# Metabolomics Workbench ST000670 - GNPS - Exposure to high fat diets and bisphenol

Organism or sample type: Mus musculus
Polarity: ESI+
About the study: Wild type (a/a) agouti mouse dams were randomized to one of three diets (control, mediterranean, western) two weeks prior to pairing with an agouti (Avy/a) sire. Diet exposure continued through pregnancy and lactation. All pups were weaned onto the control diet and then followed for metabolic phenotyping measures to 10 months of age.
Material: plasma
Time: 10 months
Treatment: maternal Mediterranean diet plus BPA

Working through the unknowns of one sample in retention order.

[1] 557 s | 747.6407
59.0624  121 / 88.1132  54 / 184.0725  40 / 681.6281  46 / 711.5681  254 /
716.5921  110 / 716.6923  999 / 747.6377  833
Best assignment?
Composition C49H83N2O3+; not identified further. Another ion of the same compound would help confirm this. Some main peaks are unassigned, so the spectrum may be mixed.

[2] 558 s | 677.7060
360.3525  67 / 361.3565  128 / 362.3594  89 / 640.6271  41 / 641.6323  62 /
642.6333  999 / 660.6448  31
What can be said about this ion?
Reads as inorganic or metal-containing ion.

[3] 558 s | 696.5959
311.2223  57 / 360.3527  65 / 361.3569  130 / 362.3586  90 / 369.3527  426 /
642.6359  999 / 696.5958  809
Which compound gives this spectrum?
Ion formula probably C45H78NO4+. A better scan would help confirm this.

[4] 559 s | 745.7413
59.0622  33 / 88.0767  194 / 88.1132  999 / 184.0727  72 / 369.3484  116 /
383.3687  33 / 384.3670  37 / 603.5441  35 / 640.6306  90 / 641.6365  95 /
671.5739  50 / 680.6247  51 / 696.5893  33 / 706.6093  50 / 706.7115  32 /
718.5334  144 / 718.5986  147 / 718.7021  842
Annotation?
By mass alone: 88.1132 C5H14N+, 88.0767 C4H10NO+.

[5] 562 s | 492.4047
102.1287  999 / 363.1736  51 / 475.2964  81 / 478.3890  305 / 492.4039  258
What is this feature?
Ion formula probably C30H54NO4+.
Assigned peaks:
492.4039 = C30H54NO4+ precursor
478.3890 = C29H52NO4+ loss of CH2
102.1287 = C6H16N+

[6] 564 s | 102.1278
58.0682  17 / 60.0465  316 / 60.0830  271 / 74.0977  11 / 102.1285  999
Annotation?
Ion formula probably C6H16N+.

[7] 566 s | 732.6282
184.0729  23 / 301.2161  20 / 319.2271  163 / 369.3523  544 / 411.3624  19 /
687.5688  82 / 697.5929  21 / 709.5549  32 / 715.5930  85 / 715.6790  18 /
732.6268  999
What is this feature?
Tentatively the lipid CE 22:5;O (C49H78O3, [M+NH4]+).
Assigned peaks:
732.6268 = C49H82NO3+ precursor
687.5688 = C47H75O3+ loss of C2H7N
369.3523 = C27H45+
319.2271 = C20H31O3+

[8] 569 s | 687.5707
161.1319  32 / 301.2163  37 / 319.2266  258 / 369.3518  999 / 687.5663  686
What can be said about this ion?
Ion formula probably C47H75O3+. Another ion of the same compound would help confirm this.
Assigned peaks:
687.5663 = C47H75O3+ precursor
369.3518 = C27H45+
319.2266 = C20H31O3+

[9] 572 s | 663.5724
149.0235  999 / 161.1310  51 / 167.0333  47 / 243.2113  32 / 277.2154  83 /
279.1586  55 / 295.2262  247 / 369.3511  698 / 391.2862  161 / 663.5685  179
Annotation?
Likely formula C45H74O3 ([M+H]+, ion C45H75O3+).
Assigned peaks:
663.5685 = C45H75O3+ precursor
369.3511 = C27H45+
295.2262 = C18H31O3+
277.2154 = C18H29O2+
149.0235 = C8H5O3+

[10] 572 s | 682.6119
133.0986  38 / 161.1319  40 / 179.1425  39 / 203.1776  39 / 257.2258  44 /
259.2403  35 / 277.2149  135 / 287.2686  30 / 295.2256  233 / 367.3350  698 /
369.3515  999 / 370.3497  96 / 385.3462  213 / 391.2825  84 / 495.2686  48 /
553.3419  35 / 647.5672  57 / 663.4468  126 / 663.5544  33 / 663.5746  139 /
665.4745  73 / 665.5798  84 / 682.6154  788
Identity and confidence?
Probably CE 18:2;O, C45H76O3, as [M+NH4]+.
Assigned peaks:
682.6154 = C45H80NO3+ precursor
385.3462 = C27H45O+
370.3497 = C26H44N+
369.3515 = C27H45+
367.3350 = C27H43+
295.2256 = C18H31O3+
277.2149 = C18H29O2+
257.2258 = C19H29+

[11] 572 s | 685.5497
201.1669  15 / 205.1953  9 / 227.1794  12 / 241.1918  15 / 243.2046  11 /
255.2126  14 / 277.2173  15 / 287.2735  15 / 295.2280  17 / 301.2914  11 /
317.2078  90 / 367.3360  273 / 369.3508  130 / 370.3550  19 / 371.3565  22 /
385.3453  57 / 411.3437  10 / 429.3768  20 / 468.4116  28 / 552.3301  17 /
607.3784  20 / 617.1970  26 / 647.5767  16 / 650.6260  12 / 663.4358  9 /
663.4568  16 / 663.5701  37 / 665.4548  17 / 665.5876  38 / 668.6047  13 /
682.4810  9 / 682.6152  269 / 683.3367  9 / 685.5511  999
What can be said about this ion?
[M+Na]+ of C45H74O3; a weak lead is CCCc1oc(CCCCCCCCC(=O)OC2CCC3(C)C(=CCC4C3CCC3(C)C(C(C)CCCC(C)C)CCC43)C2)c(C)c1C or something close to it. Class: Steroids and steroid derivatives. Another ion of the same compound would help confirm this.
Assigned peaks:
685.5511 = C45H74NaO3+ precursor
317.2078 = C18H30NaO3+
301.2914 = C22H37+
295.2280 = C18H31O3+
287.2735 = C21H35+
277.2173 = C18H29O2+
255.2126 = C19H27+
227.1794 = C17H23+

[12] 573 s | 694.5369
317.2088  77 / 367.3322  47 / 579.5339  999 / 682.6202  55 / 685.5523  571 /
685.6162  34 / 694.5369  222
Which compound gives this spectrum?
Ion formula probably C37H77NO8P+.

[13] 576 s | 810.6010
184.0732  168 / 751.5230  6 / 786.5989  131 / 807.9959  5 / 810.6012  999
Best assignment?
Likely formula C46H84NO8P ([M+H]+, ion C46H85NO8P+).
Assigned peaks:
810.6012 = C46H85NO8P+ precursor
184.0732 = C5H15NO4P+

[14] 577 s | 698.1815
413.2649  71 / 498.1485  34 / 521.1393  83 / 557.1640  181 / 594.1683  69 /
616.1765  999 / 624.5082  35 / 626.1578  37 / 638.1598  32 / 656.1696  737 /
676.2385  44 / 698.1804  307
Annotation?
Losses from the precursor: C2H2O to 656.1696, C2H8NO4P to 557.1640.

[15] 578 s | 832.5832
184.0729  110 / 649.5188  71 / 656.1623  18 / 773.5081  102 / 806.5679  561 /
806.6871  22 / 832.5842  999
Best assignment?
Likely formula C46H84NO8P ([M+Na]+, ion C46H84NNaO8P+). Class: Glycerophospholipids.
Assigned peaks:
832.5842 = C46H84NNaO8P+ precursor
773.5081 = C43H75NaO8P+ loss of C3H9N

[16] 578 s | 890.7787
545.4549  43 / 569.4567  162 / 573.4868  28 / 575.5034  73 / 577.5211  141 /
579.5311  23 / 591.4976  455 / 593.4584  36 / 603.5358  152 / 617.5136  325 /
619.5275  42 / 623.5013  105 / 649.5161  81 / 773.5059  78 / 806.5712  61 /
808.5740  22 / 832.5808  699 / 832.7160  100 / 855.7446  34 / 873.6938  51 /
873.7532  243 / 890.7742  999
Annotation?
Composition C55H104NO7+; not identified further.
Assigned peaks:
890.7742 = C55H104NO7+ precursor
873.7532 = C55H101O7+ loss of NH3
855.7446 = C55H99O6+ loss of H2O + NH3
832.7160 = C52H96O7+•
619.5275 = C39H71O5+
617.5136 = C39H69O5+
603.5358 = C39H71O4+
591.4976 = C37H67O5+
577.5211 = C37H69O4+
575.5034 = C37H67O4+
573.4868 = C37H65O4+
545.4549 = C35H61O4+
